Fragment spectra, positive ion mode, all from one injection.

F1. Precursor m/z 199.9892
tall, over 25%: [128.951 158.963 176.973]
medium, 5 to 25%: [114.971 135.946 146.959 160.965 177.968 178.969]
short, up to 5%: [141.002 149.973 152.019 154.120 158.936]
Likely inorganic or metal-containing ion. This scan alone may not settle the call. Observed at 13.7 min.

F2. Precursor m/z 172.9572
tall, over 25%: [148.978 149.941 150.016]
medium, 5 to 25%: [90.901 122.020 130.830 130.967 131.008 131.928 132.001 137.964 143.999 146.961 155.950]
Likely inorganic or metal-containing ion. This scan alone may not settle the call. Observed at 13.8 min.

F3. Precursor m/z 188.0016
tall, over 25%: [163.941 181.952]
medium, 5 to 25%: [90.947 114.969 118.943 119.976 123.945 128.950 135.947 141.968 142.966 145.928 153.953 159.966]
Likely inorganic or metal-containing ion. Observed at 13.9 min.

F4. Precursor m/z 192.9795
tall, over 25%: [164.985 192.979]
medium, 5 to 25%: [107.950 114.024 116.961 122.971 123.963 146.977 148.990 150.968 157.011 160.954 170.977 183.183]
Likely inorganic or metal-containing ion. This scan alone may not settle the call. Observed at 14.1 min.

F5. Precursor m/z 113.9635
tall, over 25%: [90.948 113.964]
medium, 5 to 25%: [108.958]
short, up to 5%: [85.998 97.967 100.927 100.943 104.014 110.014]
Reads as iron adduct ion (FeC2H4NO+). This scan alone may not settle the call. Observed at 14.1 min.

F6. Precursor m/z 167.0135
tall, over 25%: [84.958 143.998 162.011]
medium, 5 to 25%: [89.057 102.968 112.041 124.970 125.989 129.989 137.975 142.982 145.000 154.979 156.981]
Reads as manganese adduct ion (MnC6H10NO+). Observed at 14.0 min.

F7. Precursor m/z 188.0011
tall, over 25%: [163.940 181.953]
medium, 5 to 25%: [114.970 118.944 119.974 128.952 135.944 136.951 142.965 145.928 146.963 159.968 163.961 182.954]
Likely inorganic or metal-containing ion. Observed at 13.9 min.

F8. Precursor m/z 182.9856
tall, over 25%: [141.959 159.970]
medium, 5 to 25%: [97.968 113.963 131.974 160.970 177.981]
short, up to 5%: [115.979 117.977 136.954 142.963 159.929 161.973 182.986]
Likely inorganic or metal-containing ion. Observed at 13.9 min.

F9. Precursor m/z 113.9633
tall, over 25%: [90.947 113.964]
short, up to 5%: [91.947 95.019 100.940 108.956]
Reads as iron adduct ion (FeC2H4NO+). This scan alone may not settle the call. Observed at 14.1 min.

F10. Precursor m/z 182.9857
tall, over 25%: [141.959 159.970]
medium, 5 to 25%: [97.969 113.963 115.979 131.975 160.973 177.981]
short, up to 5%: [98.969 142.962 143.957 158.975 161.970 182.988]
Likely inorganic or metal-containing ion. Observed at 13.9 min.

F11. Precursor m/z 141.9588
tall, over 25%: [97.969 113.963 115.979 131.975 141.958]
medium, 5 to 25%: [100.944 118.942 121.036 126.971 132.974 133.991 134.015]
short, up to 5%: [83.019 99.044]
Likely inorganic or metal-containing ion. Observed at 13.8 min.

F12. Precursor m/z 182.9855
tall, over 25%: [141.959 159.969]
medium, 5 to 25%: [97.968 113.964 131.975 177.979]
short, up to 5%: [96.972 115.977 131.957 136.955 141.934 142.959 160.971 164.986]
Likely inorganic or metal-containing ion. Observed at 13.8 min.

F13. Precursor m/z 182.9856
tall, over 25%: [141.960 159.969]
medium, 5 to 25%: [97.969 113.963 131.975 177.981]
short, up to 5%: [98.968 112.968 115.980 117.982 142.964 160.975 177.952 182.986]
Likely inorganic or metal-containing ion. Observed at 13.9 min.

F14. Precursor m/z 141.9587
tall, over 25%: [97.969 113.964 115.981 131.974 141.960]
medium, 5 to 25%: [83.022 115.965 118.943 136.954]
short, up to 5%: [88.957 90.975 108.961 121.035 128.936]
Likely inorganic or metal-containing ion. Observed at 13.9 min.

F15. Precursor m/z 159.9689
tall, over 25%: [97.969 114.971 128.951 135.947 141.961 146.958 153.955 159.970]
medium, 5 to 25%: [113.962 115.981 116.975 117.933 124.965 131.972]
Likely inorganic or metal-containing ion. Observed at 13.7 min.

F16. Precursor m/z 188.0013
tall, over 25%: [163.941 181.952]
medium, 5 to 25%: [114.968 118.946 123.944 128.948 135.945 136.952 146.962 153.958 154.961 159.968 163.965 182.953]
Likely inorganic or metal-containing ion. Observed at 14.0 min.

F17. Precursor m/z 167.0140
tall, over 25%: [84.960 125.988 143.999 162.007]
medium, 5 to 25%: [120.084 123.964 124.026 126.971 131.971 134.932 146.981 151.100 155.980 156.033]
Reads as manganese adduct ion (MnC6H10NO+). Observed at 13.9 min.

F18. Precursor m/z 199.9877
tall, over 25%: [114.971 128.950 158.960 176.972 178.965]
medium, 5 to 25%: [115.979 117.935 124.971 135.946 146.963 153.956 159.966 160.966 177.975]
Likely inorganic or metal-containing ion. Observed at 13.7 min.

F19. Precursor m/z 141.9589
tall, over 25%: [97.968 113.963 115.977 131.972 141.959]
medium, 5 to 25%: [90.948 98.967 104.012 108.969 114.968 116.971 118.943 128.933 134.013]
Likely inorganic or metal-containing ion. Observed at 13.9 min.

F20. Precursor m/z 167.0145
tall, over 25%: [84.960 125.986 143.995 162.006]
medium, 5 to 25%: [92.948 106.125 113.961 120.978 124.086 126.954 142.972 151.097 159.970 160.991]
Reads as manganese adduct ion (MnC6H10NO+). Observed at 14.0 min.

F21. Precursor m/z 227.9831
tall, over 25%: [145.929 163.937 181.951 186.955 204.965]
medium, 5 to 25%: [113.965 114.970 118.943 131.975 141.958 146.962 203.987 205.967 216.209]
Likely inorganic or metal-containing ion. This scan alone may not settle the call. Observed at 13.8 min.

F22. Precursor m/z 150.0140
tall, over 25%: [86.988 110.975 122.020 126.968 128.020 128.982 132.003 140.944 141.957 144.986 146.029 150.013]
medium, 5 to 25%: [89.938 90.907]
Neutral losses: H2O to 132.003, CO to 122.020. Formula: undetermined. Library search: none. Observed at 13.8 min.

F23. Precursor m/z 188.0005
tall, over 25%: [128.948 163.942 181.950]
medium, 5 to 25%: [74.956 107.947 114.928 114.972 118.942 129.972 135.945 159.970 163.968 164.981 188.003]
Likely inorganic or metal-containing ion. Observed at 14.0 min.

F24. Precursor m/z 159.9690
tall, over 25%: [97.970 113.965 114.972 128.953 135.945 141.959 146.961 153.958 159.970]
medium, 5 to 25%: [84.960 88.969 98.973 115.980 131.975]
Likely inorganic or metal-containing ion. Observed at 13.7 min.

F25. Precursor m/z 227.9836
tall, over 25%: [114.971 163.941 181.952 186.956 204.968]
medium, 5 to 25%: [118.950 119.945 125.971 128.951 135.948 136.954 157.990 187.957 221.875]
Likely inorganic or metal-containing ion. Observed at 13.8 min.

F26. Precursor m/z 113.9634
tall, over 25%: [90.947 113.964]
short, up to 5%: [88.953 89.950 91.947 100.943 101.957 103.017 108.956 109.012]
Reads as iron adduct ion (FeC2H4NO+). This scan alone may not settle the call. Observed at 14.0 min.

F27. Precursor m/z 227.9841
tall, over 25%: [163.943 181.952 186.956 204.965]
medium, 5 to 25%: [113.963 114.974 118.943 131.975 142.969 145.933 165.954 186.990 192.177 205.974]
Likely inorganic or metal-containing ion. Observed at 13.7 min.

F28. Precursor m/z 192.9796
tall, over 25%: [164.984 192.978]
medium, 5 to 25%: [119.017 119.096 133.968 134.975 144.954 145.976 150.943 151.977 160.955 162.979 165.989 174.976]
Likely inorganic or metal-containing ion. This scan alone may not settle the call. Observed at 14.0 min.

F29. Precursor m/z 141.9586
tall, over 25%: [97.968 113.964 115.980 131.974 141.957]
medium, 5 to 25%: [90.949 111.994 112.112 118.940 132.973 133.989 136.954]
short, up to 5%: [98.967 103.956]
Likely inorganic or metal-containing ion. Observed at 13.9 min.

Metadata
Organism or sample type: Mus musculus
Instrument: maXis
Preparation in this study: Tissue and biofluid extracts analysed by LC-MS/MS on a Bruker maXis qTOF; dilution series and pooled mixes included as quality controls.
Treatment: poly I:C, Streptococcus
Material: fetal liver
Data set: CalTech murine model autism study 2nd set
